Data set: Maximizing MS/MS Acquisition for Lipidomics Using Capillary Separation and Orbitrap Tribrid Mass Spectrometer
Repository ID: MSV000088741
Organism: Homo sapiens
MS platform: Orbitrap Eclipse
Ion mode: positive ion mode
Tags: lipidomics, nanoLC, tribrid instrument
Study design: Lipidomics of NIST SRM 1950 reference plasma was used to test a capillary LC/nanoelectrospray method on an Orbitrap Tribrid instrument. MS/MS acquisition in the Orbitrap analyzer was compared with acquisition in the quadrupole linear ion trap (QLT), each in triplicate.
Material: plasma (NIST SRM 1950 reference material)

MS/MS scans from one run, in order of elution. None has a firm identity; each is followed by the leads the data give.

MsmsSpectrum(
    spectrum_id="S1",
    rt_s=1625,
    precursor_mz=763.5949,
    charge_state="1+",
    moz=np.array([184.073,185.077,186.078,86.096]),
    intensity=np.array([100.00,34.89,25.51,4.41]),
    ann=["C5H15NO4P+","","","C5H12N+"]
)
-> Best ion formula, uncertain: C41H84N2O8P+. Confidence 0.68.

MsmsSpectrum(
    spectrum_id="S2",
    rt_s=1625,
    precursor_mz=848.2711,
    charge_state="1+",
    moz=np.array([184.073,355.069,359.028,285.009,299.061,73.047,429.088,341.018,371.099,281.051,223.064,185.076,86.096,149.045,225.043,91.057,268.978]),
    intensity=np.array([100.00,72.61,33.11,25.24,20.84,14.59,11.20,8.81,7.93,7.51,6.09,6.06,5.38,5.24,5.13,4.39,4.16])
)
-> Likely siloxane background ion. Confidence 0.95.

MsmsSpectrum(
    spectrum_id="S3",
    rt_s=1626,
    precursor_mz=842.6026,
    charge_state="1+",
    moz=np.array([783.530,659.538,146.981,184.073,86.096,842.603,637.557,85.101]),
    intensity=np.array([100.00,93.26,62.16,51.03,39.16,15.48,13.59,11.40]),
    ann=["C45H77NaO7P+ (C3H9N lost)","","C2H5NaO4P+","","C5H12N+","C48H86NNaO7P+ precursor","C46H71N+•","C6H13+"]
)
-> Ion C48H86NNaO7P+, likely [M+Na]+ of C48H86NO7P; structure open. Likely class: Glycerophospholipids. Confidence 0.89.

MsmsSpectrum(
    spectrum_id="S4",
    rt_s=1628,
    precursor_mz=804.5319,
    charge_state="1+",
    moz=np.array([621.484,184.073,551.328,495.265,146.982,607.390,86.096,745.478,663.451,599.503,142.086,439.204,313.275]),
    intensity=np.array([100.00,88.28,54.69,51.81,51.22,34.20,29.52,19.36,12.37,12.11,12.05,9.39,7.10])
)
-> Fragments with one fitting formula: 142.086 C7H12NO2+, 86.096 C5H12N+.

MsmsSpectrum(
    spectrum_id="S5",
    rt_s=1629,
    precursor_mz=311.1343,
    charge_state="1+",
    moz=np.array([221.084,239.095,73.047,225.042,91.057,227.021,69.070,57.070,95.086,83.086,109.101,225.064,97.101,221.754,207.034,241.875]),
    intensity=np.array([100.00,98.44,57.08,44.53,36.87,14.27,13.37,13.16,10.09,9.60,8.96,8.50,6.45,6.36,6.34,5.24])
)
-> Likely siloxane background ion. Confidence 0.95.

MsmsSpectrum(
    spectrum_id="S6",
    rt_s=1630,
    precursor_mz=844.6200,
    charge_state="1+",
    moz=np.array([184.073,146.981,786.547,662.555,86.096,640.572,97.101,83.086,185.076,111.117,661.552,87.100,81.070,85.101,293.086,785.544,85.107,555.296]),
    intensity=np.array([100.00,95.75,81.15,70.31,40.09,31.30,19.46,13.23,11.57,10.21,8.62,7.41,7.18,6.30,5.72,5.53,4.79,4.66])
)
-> Fragments with one fitting formula: 111.117 C8H15+, 97.101 C7H13+, 86.096 C5H12N+, 85.101 C6H13+, 83.086 C6H11+, 81.070 C6H9+.

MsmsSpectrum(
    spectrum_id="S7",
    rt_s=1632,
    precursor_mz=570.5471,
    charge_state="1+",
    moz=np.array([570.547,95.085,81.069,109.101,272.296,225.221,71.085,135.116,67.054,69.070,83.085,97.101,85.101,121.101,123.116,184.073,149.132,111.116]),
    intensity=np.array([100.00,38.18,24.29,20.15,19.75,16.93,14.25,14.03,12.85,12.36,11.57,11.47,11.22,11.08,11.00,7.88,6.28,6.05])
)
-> Tentative formulas, best first: C35H72NO4+ (90% of fragment height). Under C35H72NO4+: fragments: 225.221 C15H29O+, 149.132 C11H17+, 135.116 C10H15+, 123.116 C9H15+, 121.101 C9H13+, 111.116 C8H15+, 109.101 C8H13+, 97.101 C7H13+, 95.085 C7H11+, 85.101 C6H13+, 83.085 C6H11+, 81.069 C6H9+, 71.085 C5H11+, 69.070 C5H9+, 67.054 C5H7+.

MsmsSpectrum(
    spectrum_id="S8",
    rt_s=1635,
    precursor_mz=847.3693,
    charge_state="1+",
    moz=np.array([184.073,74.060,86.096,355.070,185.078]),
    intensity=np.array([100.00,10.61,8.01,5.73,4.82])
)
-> Fragments with one fitting formula: 86.096 C5H12N+, 74.060 C3H8NO+.

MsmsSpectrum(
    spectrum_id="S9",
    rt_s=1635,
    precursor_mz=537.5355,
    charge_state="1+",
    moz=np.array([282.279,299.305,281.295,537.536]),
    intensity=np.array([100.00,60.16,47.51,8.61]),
    ann=["C18H36NO+","C18H39N2O+","C18H37N2+","C34H69N2O2+ precursor"]
)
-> Tentatively N-[2-(hexadecanoylamino)ethyl]hexadecanamide, CCCCCCCCCCCCCCCC(=O)NCCNC(=O)CCCCCCCCCCCCCCC or a related isomer (C34H68N2O2, [M+H]+). Likely class: Fatty Acyls. Confidence 0.57.
Ranked candidates for C34H68N2O2 [M+H]+: N-[2-(hexadecanoylamino)ethyl]hexadecanamide, CCCCCCCCCCCCCCCC(=O)NCCNC(=O)CCCCCCCCCCCCCCC: 0.57; CCCCCCCCCCCCCCCCCC(=O)NCCNC(=O)CCCCCCCCCCCCC (in silico): 0.04; not listed: 0.39

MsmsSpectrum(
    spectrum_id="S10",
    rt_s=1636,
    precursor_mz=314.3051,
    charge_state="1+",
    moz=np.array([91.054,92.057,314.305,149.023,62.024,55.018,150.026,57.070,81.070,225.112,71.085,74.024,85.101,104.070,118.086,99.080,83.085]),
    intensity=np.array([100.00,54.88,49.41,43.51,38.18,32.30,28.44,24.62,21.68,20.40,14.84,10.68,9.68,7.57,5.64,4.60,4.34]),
    ann=["C7H7+","","C19H40NO2+ precursor","","CH4NO2+","C3H3O+","","C4H9+","C6H9+","","C5H11+","C2H4NO2+","C6H13+","C4H10NO2+","C5H12NO2+","C6H11O+","C6H11+"]
)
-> Ion C19H40NO2+, likely [M+H]+ of C19H39NO2; structure open. Confidence 0.86.

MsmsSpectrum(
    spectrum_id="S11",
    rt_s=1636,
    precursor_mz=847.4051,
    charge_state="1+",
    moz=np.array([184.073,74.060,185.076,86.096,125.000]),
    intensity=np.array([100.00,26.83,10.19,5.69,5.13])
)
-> Fragments with one fitting formula: 86.096 C5H12N+, 74.060 C3H8NO+.

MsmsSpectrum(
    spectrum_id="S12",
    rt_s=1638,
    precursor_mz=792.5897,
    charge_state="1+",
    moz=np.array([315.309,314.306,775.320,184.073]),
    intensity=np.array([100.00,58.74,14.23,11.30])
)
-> Best ion formula, uncertain: C46H83NO7P+. This scan alone may not settle the call. Much of the strong signal is not assigned to this ion.

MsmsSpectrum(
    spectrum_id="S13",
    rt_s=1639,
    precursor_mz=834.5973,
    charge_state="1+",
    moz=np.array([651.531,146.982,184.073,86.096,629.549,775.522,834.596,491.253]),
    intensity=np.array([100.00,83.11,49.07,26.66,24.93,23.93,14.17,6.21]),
    ann=["","C2H5NaO4P+","","C5H12N+","C41H73O4+","C43H77NaO8P+ (C3H9N lost)","C46H86NNaO8P+ precursor","C25H41NaO6P+"]
)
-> Ion C46H86NNaO8P+, likely [M+Na]+ of C46H86NO8P; structure open. Confidence 0.81.

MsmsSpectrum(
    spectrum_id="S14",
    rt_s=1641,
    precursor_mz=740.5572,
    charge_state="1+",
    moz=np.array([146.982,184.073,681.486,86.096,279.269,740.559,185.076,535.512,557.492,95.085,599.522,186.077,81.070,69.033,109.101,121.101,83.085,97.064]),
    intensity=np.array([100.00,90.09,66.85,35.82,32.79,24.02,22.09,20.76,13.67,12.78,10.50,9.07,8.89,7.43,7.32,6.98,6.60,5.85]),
    ann=["C2H5NaO4P+","","","C5H12N+","","C40H80NNaO7P+ precursor","","","C37H65O3+","C7H11+","","","C6H9+","C4H5O+","C8H13+","C9H13+","C6H11+","C6H9O+"]
)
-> Best ion formula, uncertain: C40H80NNaO7P+. Likely class: Glycerophospholipids. Confidence 0.88.

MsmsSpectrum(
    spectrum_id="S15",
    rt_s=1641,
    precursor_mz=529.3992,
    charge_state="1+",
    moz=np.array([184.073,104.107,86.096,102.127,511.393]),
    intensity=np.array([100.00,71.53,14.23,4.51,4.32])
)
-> Fragments with one fitting formula: 104.107 C5H14NO+, 86.096 C5H12N+. Possible markers: 104.107 (choline).
